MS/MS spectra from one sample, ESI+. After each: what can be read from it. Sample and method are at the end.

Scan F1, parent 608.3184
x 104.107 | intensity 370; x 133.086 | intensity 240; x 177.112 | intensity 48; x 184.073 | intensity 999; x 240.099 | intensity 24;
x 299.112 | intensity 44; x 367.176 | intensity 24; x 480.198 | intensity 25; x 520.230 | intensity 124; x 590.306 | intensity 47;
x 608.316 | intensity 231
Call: Candidate ion formulas, none certain: C28H51NO11P+, score 0.57; C33H47NNaO8+, score 0.25. If right, neutral C28H50NO11P, [M+H]+. Assuming C28H51NO11P+: fragments: 590.306 C28H49NO10P+, 520.230 C23H39NO10P+, 299.112 C14H19O7+, 184.073 C5H15NO4P+, 177.112 C8H17O4+, 133.086 C6H13O3+, 104.107 C5H14NO+. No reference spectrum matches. Eluted at 288 s.

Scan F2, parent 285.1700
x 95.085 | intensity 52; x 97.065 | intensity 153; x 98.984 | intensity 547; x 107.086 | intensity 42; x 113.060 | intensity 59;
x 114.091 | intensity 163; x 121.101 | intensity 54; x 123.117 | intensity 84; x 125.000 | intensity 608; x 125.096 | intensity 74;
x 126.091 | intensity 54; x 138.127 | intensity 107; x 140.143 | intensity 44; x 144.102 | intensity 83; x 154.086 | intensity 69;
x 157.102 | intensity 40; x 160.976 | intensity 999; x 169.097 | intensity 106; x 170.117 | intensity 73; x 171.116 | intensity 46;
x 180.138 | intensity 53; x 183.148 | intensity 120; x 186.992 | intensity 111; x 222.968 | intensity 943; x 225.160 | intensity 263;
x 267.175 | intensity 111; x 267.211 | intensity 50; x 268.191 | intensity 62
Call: Low-mass fragments fit 138.127 C9H16N+, 123.117 C9H15+, 121.101 C9H13+, 113.060 C6H9O2+, 95.085 C7H11+. No formula scored well. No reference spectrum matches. Eluted at 343 s.

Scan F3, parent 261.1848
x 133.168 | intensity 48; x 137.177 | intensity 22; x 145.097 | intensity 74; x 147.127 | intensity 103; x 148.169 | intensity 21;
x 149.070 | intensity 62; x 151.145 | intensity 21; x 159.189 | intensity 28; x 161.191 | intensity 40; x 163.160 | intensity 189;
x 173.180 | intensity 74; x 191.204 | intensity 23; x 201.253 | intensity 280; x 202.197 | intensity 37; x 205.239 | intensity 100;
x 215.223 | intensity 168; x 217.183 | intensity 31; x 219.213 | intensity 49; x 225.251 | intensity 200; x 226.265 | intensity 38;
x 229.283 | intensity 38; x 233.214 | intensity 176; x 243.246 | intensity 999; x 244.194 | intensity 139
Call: Ion formula C17H25O2+; adduct and structure open. This scan alone may not settle the call. Much of the strong signal is not assigned to this ion. Eluted at 309 s.

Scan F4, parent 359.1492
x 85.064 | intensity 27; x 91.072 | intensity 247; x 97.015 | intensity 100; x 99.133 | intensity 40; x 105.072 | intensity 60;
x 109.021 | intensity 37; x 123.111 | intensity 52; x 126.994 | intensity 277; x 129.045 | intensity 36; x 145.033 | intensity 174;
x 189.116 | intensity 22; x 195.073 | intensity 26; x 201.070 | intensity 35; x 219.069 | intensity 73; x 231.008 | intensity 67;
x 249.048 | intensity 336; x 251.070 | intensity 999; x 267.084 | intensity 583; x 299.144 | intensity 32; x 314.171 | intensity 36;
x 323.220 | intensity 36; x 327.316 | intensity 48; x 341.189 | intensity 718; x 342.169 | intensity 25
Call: Best ion formula, uncertain: C20H23O6+. This scan alone may not settle the call. Much of the strong signal is not assigned to this ion. Eluted at 331 s.

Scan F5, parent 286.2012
x 97.065 | intensity 290 | id C6H9O+; x 98.984 | intensity 26; x 101.060 | intensity 270 | id C5H9O2+; x 113.060 | intensity 132 | id C6H9O2+; x 115.075 | intensity 43 | id C6H11O2+;
x 116.071 | intensity 71 | id C5H10NO2+; x 123.080 | intensity 74 | id C8H11O+; x 124.999 | intensity 30; x 130.086 | intensity 98 | id C6H12NO2+; x 137.096 | intensity 45 | id C9H13O+;
x 140.071 | intensity 29; x 140.107 | intensity 155 | id C8H14NO+; x 141.054 | intensity 73 | id C7H9O3+; x 154.123 | intensity 88 | id C9H16NO+; x 156.138 | intensity 47 | id C9H18NO+;
x 160.977 | intensity 37; x 170.117 | intensity 999 | id C9H16NO2+; x 172.097 | intensity 31; x 172.133 | intensity 27; x 182.022 | intensity 51;
x 188.128 | intensity 345 | id C9H18NO3+ loss of C6H10O; x 207.137 | intensity 23; x 223.168 | intensity 26; x 224.965 | intensity 37; x 233.153 | intensity 24;
x 268.191 | intensity 49 | id C15H26NO3+ loss of H2O; x 268.226 | intensity 29; x 286.200 | intensity 446 | id C15H28NO4+ precursor
Call: Best ion formula, uncertain: C15H28NO4+. (p = 0.69). Eluted at 340 s.

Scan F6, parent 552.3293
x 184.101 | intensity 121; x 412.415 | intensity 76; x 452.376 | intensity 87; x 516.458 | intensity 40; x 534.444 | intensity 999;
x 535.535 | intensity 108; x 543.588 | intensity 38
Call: Ion formula C26H51NO9P+; adduct and structure open. This scan alone may not settle the call. Much of the strong signal is not assigned to this ion. Eluted at 332 s.

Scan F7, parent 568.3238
x 104.107 | intensity 247 | id C5H14NO+; x 184.073 | intensity 999 | id C5H15NO4P+; x 299.112 | intensity 35; x 312.121 | intensity 34; x 462.224 | intensity 33;
x 480.235 | intensity 121 | id C21H39NO9P+ loss of C5H12O; x 568.322 | intensity 52 | id C26H51NO10P+ precursor
Call: Tentatively the lipid PC 18:1;O2 (C26H50NO10P, [M+H]+). (p = 0.80). Eluted at 347 s.

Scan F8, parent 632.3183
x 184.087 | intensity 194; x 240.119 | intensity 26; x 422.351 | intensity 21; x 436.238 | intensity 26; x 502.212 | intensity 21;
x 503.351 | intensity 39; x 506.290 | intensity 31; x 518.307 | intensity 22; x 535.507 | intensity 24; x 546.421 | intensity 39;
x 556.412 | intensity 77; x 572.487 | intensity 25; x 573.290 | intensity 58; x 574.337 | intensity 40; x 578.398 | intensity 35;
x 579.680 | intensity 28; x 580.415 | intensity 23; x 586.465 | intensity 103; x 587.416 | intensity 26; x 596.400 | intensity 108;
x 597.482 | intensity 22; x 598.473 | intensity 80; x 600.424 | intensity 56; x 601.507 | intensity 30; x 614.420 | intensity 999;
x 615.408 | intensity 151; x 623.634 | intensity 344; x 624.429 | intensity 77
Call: Best ion formula, uncertain: C30H51NO11P+. This scan alone may not settle the call. Much of the strong signal is not assigned to this ion. Eluted at 320 s.

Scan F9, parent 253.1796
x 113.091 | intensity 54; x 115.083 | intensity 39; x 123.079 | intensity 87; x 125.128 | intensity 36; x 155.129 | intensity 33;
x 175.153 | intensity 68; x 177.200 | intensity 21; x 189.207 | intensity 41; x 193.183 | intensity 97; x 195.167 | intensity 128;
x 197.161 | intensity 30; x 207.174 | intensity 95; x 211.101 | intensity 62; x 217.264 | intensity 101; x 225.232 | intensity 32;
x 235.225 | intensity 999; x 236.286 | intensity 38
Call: Best ion formula, uncertain: C15H25O3+. This scan alone may not settle the call. Much of the strong signal is not assigned to this ion. Eluted at 353 s.

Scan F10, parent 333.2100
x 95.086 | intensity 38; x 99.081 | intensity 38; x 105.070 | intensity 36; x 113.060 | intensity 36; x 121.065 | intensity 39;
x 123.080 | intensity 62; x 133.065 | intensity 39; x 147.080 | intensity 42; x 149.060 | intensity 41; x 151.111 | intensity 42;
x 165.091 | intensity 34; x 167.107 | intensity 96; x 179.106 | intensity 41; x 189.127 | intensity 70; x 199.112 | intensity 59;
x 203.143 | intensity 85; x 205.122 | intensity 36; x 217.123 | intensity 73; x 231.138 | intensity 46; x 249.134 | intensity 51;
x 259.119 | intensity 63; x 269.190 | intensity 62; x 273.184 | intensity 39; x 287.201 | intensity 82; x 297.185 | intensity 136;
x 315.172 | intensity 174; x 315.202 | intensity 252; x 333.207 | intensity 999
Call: Mass differences fit H2O to 315.202. Low-mass fragments fit 105.070 C8H9+, 95.086 C7H11+. No formula scored well. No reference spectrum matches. Eluted at 349 s.

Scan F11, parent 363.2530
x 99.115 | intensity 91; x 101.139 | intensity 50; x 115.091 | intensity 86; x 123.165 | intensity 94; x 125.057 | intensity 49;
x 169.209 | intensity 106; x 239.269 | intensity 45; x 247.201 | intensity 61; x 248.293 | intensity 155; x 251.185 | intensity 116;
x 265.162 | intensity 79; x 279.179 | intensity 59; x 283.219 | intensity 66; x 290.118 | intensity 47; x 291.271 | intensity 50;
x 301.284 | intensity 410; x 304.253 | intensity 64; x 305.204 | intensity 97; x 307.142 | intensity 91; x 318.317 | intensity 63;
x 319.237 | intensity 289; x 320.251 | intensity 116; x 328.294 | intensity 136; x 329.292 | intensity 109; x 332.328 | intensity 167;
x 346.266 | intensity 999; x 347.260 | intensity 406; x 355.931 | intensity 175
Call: Best ion formula, uncertain: C22H35O4+. Much of the strong signal is not assigned to this ion. Eluted at 287 s.

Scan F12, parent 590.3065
x 104.107 | intensity 511 | id C5H14NO+; x 184.073 | intensity 999 | id C5H15NO4P+; x 443.143 | intensity 25; x 502.218 | intensity 27; x 572.297 | intensity 65 | id C28H47NO9P+ loss of H2O;
x 590.308 | intensity 253 | id C28H49NO10P+ precursor
Call: Best ion formula, uncertain: C28H49NO10P+. (p = 0.51). Eluted at 353 s.
Chance of each structure: 2-(prostaglandin G2)-glycero-3-phosphocholine, CCCCCC(C=CC1C2CC(OO2)C1CC=CCCCC(=O)OC(CO)COP(=O)([O-])OCC[N+](C)(C)C)OO as [M+H-H2O]+ (0.07); CCC=CCC(O)C=CC1C2CC(OO2)C1CC=CCCCC(=O)OC(CO)COP(=O)([O-])OCC[N+](C)(C)C as [M+H]+ (in silico) (0.04); something else (0.89)

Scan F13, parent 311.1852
x 95.086 | intensity 39 | id C7H11+; x 107.086 | intensity 39 | id C8H11+; x 109.101 | intensity 76 | id C8H13+; x 111.080 | intensity 38 | id C7H11O+; x 121.101 | intensity 44 | id C9H13+;
x 123.080 | intensity 82 | id C8H11O+; x 123.117 | intensity 35 | id C9H15+; x 125.096 | intensity 47 | id C8H13O+; x 137.096 | intensity 28 | id C9H13O+; x 139.074 | intensity 31;
x 149.132 | intensity 34 | id C11H17+; x 153.092 | intensity 28 | id C9H13O2+; x 167.105 | intensity 31; x 181.084 | intensity 34; x 195.099 | intensity 31;
x 197.073 | intensity 28; x 209.091 | intensity 38; x 209.117 | intensity 212 | id C12H17O3+; x 223.131 | intensity 29 | id C13H19O3+ loss of C4H8O2; x 223.165 | intensity 49;
x 237.112 | intensity 537 | id C13H17O4+ loss of C4H10O; x 251.161 | intensity 101; x 253.141 | intensity 52; x 255.122 | intensity 92 | id C13H19O5+ loss of C4H8; x 267.171 | intensity 37;
x 279.156 | intensity 41; x 293.172 | intensity 72 | id C17H25O4+ loss of H2O; x 311.182 | intensity 999 | id C17H27O5+ precursor
Call: Best ion formula, uncertain: C17H27O5+. (p = 0.53). Eluted at 346 s.

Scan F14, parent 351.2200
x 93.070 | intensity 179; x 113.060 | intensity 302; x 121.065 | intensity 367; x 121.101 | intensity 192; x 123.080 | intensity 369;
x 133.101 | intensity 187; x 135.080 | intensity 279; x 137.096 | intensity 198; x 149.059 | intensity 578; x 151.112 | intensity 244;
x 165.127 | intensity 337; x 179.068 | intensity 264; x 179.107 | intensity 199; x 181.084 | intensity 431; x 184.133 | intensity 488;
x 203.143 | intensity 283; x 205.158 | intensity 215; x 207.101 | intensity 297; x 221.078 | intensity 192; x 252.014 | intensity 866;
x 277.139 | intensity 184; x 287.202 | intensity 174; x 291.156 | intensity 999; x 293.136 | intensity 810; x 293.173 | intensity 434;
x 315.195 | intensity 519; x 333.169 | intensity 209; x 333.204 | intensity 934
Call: Low-mass fragments fit 133.101 C10H13+, 121.101 C9H13+, 93.070 C7H9+. No formula scored well. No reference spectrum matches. Eluted at 314 s.

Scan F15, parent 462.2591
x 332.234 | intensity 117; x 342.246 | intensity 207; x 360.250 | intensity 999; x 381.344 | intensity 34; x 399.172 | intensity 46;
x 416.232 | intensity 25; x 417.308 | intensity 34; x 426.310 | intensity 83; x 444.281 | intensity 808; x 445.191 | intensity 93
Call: Best ion formula, uncertain: C24H36N3O6+. This scan alone may not settle the call. Eluted at 297 s.

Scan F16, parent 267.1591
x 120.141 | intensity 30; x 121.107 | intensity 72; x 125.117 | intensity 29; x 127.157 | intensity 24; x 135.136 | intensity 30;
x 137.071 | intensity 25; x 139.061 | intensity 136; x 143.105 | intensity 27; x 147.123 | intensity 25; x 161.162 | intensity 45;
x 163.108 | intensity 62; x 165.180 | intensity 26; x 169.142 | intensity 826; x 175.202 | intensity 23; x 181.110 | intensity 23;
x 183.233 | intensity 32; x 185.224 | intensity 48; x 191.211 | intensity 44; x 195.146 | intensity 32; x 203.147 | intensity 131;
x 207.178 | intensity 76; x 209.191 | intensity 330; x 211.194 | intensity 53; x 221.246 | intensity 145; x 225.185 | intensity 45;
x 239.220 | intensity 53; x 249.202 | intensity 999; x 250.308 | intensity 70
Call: Ion formula C15H23O4+; adduct and structure open. This scan alone may not settle the call. Much of the strong signal is not assigned to this ion. Eluted at 314 s.

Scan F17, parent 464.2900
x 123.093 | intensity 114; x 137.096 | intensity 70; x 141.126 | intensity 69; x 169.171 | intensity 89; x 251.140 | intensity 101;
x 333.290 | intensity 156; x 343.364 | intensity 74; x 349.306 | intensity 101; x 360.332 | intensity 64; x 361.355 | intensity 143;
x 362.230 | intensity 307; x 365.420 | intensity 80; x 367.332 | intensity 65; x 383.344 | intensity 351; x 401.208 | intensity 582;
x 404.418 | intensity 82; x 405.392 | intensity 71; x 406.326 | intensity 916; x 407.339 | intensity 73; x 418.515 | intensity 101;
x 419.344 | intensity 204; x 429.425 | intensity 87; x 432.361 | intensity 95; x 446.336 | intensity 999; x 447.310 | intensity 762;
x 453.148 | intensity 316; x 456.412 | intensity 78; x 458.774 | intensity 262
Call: Low-mass fragments fit 169.171 C10H21N2+, 123.093 C7H11N2+. No formula scored well. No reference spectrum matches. Eluted at 298 s.

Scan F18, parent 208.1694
x 93.070 | intensity 80 | id C7H9+; x 95.086 | intensity 80 | id C7H11+; x 96.081 | intensity 85 | id C6H10N+; x 97.101 | intensity 34; x 98.097 | intensity 29;
x 107.086 | intensity 103 | id C8H11+; x 109.101 | intensity 21; x 110.096 | intensity 131 | id C7H12N+ loss of C6H10O; x 121.101 | intensity 100 | id C9H13+ loss of C4H9NO; x 124.112 | intensity 244 | id C8H14N+ loss of C5H8O;
x 126.092 | intensity 21; x 131.085 | intensity 22; x 134.104 | intensity 27; x 135.116 | intensity 21; x 138.128 | intensity 177 | id C9H16N+ loss of C4H6O;
x 148.075 | intensity 27; x 149.070 | intensity 24; x 149.096 | intensity 50 | id C10H13O+ loss of C3H9N; x 162.136 | intensity 24; x 163.148 | intensity 109 | id C12H19+ loss of CH3NO;
x 180.174 | intensity 999 | id C12H22N+ loss of CO; x 190.120 | intensity 33; x 190.159 | intensity 111 | id C13H20N+ loss of H2O; x 208.169 | intensity 777 | id C13H22NO+ precursor
Call: Best ion formula, uncertain: C13H22NO+. This scan alone may not settle the call. (p = 0.85). Eluted at 313 s.

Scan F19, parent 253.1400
x 95.086 | intensity 26 | id C7H11+; x 97.065 | intensity 24 | id C6H9O+; x 109.101 | intensity 38 | id C8H13+; x 113.060 | intensity 163 | id C6H9O2+; x 121.101 | intensity 41 | id C9H13+;
x 123.080 | intensity 125 | id C8H11O+; x 123.116 | intensity 24 | id C9H15+; x 125.060 | intensity 32 | id C7H9O2+; x 125.096 | intensity 36 | id C8H13O+; x 137.096 | intensity 31 | id C9H13O+;
x 149.096 | intensity 29 | id C10H13O+; x 151.112 | intensity 37 | id C10H15O+; x 153.091 | intensity 26 | id C9H13O2+; x 175.112 | intensity 41 | id C12H15O+ loss of H7NaO3; x 177.091 | intensity 38;
x 177.127 | intensity 32 | id C12H17O+ loss of H5NaO3; x 189.127 | intensity 48; x 193.122 | intensity 124 | id C12H17O2+ loss of H5NaO2; x 195.101 | intensity 172; x 207.138 | intensity 47;
x 207.174 | intensity 24; x 217.122 | intensity 67; x 217.157 | intensity 26; x 221.128 | intensity 32; x 235.132 | intensity 223;
x 235.166 | intensity 103; x 235.186 | intensity 38; x 253.141 | intensity 999 | id C12H22NaO4+ precursor
Call: Best ion formula, uncertain: C12H22NaO4+. The call may need more than this one scan. (p = 0.61). Eluted at 291 s.
Chance of each structure for C12H22O4 [M+Na]+: Dodecanedioic acid, O=C(O)CCCCCCCCCCC(=O)O (0.12); something else (0.88)

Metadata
Organism: Mus musculus; MERS coronavirus
MS platform: LTQ Orbitrap Velos
Method: lipidomics LC-MS/MS positive mode, LTQ Orbitrap Velos, HSS T3
Strain: C57BL/6J-hDPP4
Material: lung
Treatment: icMERS-CoV MA1 infection, 5x10^6 pfu
Time: day 4
Dose: 5x10^6 pfu
Dataset: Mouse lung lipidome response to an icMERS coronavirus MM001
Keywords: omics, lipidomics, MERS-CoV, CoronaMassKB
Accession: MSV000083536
